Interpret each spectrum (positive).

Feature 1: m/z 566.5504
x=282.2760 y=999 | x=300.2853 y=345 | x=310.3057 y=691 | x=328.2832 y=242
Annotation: Tentative composition C36H72NO3+. A better scan would help confirm this. Some main peaks are unassigned, so the spectrum may be mixed. Elutes at 1400 s.

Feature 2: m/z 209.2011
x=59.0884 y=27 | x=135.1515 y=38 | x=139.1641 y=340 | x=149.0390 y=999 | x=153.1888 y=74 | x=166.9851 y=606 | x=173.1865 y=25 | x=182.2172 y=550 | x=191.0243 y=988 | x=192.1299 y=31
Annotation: Ion formula C13H25N2+; adduct and structure open. A better scan would help confirm this. Some main peaks are unassigned, so the spectrum may be mixed. Elutes at 1353 s.

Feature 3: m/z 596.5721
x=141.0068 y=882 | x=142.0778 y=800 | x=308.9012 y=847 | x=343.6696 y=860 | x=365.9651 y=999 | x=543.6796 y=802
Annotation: Likely inorganic or metal-containing ion. Elutes at 1329 s.

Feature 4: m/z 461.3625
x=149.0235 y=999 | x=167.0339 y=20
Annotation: Tentative composition C29H49O4+. Likely class: Benzene and substituted derivatives. Elutes at 1352 s.
Assigned peaks: 149.0235: C8H5O3+

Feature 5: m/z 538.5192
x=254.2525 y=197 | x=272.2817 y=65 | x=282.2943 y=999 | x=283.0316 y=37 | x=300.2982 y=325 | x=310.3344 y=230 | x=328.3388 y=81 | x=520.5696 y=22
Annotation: Tentative composition C34H68NO3+. Elutes at 1339 s.

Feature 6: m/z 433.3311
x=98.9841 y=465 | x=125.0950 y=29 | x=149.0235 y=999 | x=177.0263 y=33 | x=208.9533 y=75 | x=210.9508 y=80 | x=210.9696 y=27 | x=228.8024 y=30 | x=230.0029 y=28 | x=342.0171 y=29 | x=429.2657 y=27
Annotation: Tentative composition C27H45O4+. Elutes at 1378 s.
Assigned peaks: 149.0235: C8H5O3+
Possible structures for C27H44O4 [M+H]+ (probability): 2-O-decyl 1-O-nonyl benzene-1,2-dicarboxylate, CCCCCCCCCCOC(=O)c1ccccc1C(=O)OCCCCCCCCC (16%) | other (84%)

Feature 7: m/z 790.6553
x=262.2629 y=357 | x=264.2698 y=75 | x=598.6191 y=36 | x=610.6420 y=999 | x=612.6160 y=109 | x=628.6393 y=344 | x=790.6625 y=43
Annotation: Tentatively the lipid HexCer 42:3;O2 (C48H89NO8, [M+H-H2O]+). A better scan would help confirm this. Elutes at 1347 s.
Assigned peaks: 610.6420: C44H82+• | 628.6393: C43H82NO+ (C5H6O6 lost) | 790.6625: C48H88NO7+ (precursor)

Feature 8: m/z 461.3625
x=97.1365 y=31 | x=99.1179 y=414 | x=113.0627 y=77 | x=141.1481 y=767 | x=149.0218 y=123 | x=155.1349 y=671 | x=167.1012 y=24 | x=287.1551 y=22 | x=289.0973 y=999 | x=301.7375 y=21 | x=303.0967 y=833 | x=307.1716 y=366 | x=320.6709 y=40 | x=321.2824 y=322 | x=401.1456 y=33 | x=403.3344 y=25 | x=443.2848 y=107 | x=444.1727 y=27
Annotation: Tentative composition C29H49O4+. A better scan would help confirm this. Some main peaks are unassigned, so the spectrum may be mixed. Elutes at 1352 s.

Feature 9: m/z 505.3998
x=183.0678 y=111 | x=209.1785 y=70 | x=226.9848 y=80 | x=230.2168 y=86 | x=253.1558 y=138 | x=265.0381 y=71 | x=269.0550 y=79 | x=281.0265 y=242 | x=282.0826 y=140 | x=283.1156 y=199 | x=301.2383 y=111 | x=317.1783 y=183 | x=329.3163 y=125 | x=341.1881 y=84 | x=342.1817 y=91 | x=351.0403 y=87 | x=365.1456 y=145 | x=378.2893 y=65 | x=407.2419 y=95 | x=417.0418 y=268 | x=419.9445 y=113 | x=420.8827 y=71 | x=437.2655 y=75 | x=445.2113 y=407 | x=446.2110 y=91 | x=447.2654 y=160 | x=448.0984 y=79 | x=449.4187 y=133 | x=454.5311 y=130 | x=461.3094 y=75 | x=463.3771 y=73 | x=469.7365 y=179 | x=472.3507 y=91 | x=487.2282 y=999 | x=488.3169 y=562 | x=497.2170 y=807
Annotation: Tentative composition C30H53N2O4+. A better scan would help confirm this. Some main peaks are unassigned, so the spectrum may be mixed. Elutes at 1398 s.

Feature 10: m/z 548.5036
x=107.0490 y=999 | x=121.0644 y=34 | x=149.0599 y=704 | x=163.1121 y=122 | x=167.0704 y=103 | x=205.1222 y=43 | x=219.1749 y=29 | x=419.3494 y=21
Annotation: [M+NH4]+ of C35H62O3; probably Irganox 1076, CCCCCCCCCCCCCCCCCCOC(=O)CCc1cc(C(C)(C)C)c(O)c(C(C)(C)C)c1 or a near isomer. Elutes at 1394 s.
Assigned peaks: 107.0490: C7H7O+ | 149.0599: C9H9O2+ | 163.1121: C11H15O+ | 167.0704: C9H11O3+ | 205.1222: C13H17O2+
Possible structures for C35H62O3 [M+NH4]+ (probability): Irganox 1076, CCCCCCCCCCCCCCCCCCOC(=O)CCc1cc(C(C)(C)C)c(O)c(C(C)(C)C)c1 (82%) | other (18%)

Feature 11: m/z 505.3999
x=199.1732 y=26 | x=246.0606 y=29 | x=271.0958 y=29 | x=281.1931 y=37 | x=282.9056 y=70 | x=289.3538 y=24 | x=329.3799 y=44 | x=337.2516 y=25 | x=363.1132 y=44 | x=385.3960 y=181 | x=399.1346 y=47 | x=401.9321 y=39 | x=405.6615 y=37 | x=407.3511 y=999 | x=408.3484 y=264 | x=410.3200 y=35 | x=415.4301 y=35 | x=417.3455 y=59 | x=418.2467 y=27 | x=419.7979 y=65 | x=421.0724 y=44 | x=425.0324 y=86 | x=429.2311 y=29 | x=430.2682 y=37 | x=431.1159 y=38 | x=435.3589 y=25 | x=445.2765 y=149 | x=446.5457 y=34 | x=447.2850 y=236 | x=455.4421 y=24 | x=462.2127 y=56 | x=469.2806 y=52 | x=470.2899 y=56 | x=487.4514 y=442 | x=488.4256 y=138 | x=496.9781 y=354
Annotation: Tentative composition C30H53N2O4+. A better scan would help confirm this. Elutes at 1373 s.

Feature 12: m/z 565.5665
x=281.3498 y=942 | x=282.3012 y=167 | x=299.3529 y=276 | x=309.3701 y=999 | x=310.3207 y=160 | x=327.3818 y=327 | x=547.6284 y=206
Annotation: Ion formula C36H73N2O2+; adduct and structure open. A better scan would help confirm this. Some main peaks are unassigned, so the spectrum may be mixed. Elutes at 1364 s.

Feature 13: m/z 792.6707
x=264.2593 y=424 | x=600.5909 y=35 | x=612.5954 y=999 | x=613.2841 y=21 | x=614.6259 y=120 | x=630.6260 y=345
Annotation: Tentatively the lipid HexCer 42:2;O2 (C48H91NO8, [M+H-H2O]+). Elutes at 1401 s.
Assigned peaks: 612.5954: C38H78NO4+ (C10H12O3 lost) | 614.6259: C42H80NO+ (C6H10O6 lost)

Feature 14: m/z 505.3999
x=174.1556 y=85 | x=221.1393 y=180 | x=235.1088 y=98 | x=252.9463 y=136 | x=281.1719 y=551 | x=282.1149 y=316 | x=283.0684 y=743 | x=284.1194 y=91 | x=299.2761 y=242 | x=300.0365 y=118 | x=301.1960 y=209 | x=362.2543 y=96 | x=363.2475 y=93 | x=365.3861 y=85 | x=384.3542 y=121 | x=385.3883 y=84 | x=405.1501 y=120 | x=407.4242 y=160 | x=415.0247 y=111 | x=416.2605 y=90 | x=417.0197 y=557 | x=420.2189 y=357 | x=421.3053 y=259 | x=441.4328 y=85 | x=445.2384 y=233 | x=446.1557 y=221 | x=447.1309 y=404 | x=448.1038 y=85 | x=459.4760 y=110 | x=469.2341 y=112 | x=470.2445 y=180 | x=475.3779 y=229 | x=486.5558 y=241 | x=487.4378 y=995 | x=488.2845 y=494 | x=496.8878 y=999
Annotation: Tentative composition C30H53N2O4+. A better scan would help confirm this. Some main peaks are unassigned, so the spectrum may be mixed. Elutes at 1364 s.

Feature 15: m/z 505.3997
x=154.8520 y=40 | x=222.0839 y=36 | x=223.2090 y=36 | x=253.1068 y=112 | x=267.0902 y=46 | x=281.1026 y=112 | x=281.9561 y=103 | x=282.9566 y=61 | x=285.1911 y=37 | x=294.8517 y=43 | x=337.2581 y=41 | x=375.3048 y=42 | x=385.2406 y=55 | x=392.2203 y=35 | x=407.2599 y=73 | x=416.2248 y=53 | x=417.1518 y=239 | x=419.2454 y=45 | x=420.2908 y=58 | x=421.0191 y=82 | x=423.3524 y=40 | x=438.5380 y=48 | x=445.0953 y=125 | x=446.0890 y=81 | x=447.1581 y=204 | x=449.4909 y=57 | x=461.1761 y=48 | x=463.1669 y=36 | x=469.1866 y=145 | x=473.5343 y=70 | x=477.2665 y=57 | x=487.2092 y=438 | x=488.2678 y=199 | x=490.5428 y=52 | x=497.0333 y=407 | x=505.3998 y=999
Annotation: Tentative composition C30H53N2O4+. A better scan would help confirm this. Some main peaks are unassigned, so the spectrum may be mixed. Elutes at 1338 s.

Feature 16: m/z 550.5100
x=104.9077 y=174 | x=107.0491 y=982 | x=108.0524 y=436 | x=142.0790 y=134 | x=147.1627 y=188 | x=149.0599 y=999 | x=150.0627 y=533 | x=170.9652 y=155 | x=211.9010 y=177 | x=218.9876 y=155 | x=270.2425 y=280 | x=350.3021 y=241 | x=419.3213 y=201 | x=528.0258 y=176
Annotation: Ion formula C35H66NO3+; adduct and structure open. What was isolated is the M+2 isotope of that ion. Elutes at 1396 s.

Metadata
Species: Homo sapiens
MS platform: LTQ Velos ETD
Study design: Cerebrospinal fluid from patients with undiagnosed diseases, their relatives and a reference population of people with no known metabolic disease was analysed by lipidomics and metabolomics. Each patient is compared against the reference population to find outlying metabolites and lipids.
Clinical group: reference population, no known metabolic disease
Method: LC-MS/MS lipidomics, positive mode
Material: cerebrospinal fluid
Project: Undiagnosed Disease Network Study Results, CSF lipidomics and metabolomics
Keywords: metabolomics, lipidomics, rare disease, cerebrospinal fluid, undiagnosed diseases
